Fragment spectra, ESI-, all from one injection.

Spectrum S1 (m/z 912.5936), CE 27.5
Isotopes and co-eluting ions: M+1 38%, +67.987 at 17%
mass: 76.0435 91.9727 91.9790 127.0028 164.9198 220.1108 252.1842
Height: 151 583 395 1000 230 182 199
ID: Tentative composition C47H88NNaO12P-. This ion alone may not settle the call. Eluted at 677 s.
Peaks:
252.1842 = C11H26NO5-
127.0028 = C3H4NaO4-

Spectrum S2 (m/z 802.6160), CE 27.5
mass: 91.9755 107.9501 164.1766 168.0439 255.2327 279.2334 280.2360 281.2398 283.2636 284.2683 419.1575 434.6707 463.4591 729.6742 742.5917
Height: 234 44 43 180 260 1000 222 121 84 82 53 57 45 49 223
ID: Probably SM 38:2;O2, C43H85N2O6P, as [M+HCOO]-. What was isolated is the M+1 isotope of that ion. The spectrum may be mixed. Eluted at 654 s.

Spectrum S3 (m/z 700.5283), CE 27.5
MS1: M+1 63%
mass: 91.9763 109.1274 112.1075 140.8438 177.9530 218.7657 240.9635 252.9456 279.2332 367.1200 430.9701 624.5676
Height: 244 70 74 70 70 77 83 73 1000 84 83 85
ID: Probably PE O-34:2, C39H76NO7P, as [M-H]-. Eluted at 658 s.
Peaks:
279.2332 = C18H31O2-

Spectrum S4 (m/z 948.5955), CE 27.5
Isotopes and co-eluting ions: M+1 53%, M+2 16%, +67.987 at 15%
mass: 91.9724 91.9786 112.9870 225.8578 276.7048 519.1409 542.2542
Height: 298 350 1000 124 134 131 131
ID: Tentative composition C50H88NNaO12P-. This ion alone may not settle the call. Eluted at 657 s.
Peaks:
112.9870 = C2H2NaO4-

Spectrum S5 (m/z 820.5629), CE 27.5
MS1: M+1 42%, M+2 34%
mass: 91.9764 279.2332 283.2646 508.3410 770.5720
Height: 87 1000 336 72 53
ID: Tentatively the lipid PC 36:2 (C44H84NO8P, [M+Cl]-). Eluted at 667 s.
Peaks:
283.2646 = C18H35O2-
279.2332 = C18H31O2-

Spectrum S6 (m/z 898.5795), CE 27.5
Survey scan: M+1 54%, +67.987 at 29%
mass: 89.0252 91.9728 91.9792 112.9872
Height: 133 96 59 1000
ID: Tentative composition C46H86NNaO12P-. This ion alone may not settle the call. Eluted at 661 s.
Peaks:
89.0252 = C3H5O3-

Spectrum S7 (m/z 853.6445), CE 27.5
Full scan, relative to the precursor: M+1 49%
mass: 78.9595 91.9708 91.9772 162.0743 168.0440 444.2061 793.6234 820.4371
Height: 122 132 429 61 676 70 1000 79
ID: Probably SM 42:4;O2, C47H89N2O6P, as [M+HCOO]-. Eluted at 668 s.
Peaks:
793.6234 = C46H86N2O6P- loss of C2H4O2
168.0440 = C4H11NO4P-
78.9595 = O3P-

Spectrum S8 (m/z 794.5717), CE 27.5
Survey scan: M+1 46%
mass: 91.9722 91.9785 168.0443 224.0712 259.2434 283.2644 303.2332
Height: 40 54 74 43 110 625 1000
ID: C45H81NO8P-; most likely C45H82NO8P as [M-H]-. No structure assigned. Eluted at 664 s.
Possible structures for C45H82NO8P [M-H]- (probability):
PE-NMe2(18:0/20:4(5Z,8Z,11Z,14Z)), CCCCCC=CCC=CCC=CCC=CCCCC(=O)OC(COC(=O)CCCCCCCCCCCCCCCCC)COP(=O)(O)OCCN(C)C 30%
PE-NMe2(20:4(8Z,11Z,14Z,17Z)/18:0), CCC=CCC=CCC=CCC=CCCCCCCC(=O)OCC(COP(=O)(O)OCCN(C)C)OC(=O)CCCCCCCCCCCCCCCCC 10%
something else 60%
Peaks:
303.2332 = C20H31O2-
283.2644 = C18H35O2-
259.2434 = C19H31-
168.0443 = C4H11NO4P-

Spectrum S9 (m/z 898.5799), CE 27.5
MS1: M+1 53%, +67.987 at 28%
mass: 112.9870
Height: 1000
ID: Tentative composition C49H86ClNO9P-. This ion alone may not settle the call. Eluted at 682 s.

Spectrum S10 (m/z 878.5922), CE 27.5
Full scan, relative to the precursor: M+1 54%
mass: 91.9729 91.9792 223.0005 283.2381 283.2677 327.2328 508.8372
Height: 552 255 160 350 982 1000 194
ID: Tentative composition C49H85NO10P-. This scan alone may not settle the call. Some main peaks are unassigned, so the spectrum may be mixed. Eluted at 661 s.

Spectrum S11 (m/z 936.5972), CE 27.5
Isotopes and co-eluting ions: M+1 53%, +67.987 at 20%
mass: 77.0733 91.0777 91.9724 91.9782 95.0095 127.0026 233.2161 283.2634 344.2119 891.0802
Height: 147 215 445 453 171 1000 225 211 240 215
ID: By mass alone: 91.0777 C4H11O2-, 77.0733 C2H9N2O-. No formula scored well. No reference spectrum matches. Eluted at 654 s.

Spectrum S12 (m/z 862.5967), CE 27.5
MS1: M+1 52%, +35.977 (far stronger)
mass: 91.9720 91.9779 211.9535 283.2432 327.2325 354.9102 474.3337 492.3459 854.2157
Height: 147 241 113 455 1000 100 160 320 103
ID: Probably PC O-40:7, C48H84NO7P, as [M+HCOO]-. Eluted at 679 s.
Peaks:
492.3459 = C25H51NO6P-
283.2432 = C21H31-

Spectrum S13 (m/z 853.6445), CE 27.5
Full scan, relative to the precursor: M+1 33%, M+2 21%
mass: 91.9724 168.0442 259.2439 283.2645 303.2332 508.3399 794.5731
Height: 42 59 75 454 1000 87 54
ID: Probably SM 42:4;O2, C47H89N2O6P, as [M+HCOO]-. This scan alone may not settle the call. Eluted at 670 s.
Peaks:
794.5731 = C45H81NO8P- loss of C3H9N
508.3399 = C25H51NO7P-
303.2332 = C20H31O2-
283.2645 = C18H35O2-
259.2439 = C19H31-
168.0442 = C4H11NO4P-

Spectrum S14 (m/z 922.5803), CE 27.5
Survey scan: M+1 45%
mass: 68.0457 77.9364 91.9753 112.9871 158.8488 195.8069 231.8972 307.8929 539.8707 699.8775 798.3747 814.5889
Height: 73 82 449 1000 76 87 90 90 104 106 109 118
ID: Tentative composition C50H85NO12P-. Eluted at 664 s.

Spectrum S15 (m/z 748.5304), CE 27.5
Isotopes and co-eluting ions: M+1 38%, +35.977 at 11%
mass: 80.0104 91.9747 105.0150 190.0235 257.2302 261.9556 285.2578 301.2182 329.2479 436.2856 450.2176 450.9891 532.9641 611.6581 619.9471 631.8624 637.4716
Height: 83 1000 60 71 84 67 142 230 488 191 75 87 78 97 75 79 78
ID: Composition C43H75NO7P-; not identified further. Likely class: Glycerophospholipids. Eluted at 657 s.
Peaks:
436.2856 = C21H43NO6P-
329.2479 = C22H33O2-
301.2182 = C20H29O2-
285.2578 = C21H33-
257.2302 = C19H29-

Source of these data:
Species: Mus musculus
Instrument: Thermo Q Exactive Orbitrap
This injection: medium: control diet; material: blood plasma; treatment: dimethyl fumarate; diet: ctrl; sample source: Plasma
Dataset: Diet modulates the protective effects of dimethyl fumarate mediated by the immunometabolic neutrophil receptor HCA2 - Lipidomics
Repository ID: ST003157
